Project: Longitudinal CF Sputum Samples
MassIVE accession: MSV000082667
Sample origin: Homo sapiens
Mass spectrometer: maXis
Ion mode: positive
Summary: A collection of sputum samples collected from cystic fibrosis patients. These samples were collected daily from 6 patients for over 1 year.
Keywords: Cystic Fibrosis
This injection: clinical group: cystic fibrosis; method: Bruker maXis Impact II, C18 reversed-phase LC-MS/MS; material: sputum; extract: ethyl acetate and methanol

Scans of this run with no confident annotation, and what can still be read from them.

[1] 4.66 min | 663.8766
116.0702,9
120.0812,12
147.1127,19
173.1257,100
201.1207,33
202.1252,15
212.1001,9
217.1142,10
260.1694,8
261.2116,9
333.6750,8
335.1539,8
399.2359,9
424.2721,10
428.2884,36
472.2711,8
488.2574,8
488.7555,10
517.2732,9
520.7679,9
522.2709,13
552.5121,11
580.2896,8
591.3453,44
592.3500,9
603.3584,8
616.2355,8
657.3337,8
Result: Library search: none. Formula: undetermined. Fragments with one fitting formula: 120.0812 C8H10N+, 116.0702 C5H10NO2+.

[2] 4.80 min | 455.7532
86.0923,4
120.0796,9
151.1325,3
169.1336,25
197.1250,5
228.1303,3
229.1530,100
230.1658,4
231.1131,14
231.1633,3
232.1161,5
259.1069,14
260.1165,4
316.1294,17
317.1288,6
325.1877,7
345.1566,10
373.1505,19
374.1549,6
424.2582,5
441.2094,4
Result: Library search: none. Formula: undetermined. Fragments with one fitting formula: 169.1336 C9H17N2O+, 120.0796 C8H10N+.

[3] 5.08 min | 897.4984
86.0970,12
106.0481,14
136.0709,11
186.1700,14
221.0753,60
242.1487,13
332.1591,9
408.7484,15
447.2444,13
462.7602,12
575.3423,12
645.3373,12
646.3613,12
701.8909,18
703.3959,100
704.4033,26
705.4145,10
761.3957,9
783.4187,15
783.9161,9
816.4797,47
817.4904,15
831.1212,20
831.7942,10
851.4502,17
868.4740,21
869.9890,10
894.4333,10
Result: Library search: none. Formula: undetermined. Precursor loses C2H6O to 851.4502. Fragments with one fitting formula: 106.0481 C3H8NO3+, 86.0970 C5H12N+.

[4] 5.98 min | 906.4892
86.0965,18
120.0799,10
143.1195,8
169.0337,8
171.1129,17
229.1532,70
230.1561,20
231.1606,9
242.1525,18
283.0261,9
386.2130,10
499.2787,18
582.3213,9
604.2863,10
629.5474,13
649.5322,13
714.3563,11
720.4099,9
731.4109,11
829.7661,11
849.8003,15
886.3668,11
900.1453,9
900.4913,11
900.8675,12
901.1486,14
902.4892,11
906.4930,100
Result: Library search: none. Formula: undetermined. Fragments with one fitting formula: 120.0799 C8H10N+, 86.0965 C5H12N+.

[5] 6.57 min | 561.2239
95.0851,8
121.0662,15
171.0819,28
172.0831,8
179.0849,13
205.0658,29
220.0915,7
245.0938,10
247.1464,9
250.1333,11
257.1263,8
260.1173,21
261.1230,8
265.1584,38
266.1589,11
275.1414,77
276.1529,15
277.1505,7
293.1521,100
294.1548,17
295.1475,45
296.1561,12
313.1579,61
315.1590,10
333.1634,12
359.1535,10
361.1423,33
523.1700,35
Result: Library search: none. Formula: undetermined. Fragments with one fitting formula: 95.0851 C7H11+.

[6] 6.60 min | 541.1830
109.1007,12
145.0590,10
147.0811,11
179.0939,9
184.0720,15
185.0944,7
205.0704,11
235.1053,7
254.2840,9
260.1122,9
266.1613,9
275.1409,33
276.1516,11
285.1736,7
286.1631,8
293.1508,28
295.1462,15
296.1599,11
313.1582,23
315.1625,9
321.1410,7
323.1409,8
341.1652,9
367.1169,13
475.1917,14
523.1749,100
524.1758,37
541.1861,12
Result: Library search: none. Formula: undetermined. Fragments with one fitting formula: 145.0590 C5H9N2O3+, 109.1007 C8H13+.

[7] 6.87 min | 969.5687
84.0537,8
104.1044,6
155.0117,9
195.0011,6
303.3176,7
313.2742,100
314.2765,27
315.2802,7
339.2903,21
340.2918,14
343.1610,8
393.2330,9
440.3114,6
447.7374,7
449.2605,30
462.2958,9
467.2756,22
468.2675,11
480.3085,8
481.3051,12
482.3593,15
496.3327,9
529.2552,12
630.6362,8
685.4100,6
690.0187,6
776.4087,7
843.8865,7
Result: Tentative composition C44H91O18P2+. This ion alone may not settle the call.

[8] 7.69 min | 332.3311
91.0528,61 (C7H7+)
91.0803,8
92.0576,7
105.0294,3
240.2678,100 (C16H34N+ (loss of C7H8))
241.2714,24
332.3299,43 (C23H42N+ precursor)
Result: Composition C23H42N+; not identified further. This scan alone may not settle the call. (p = 0.98)
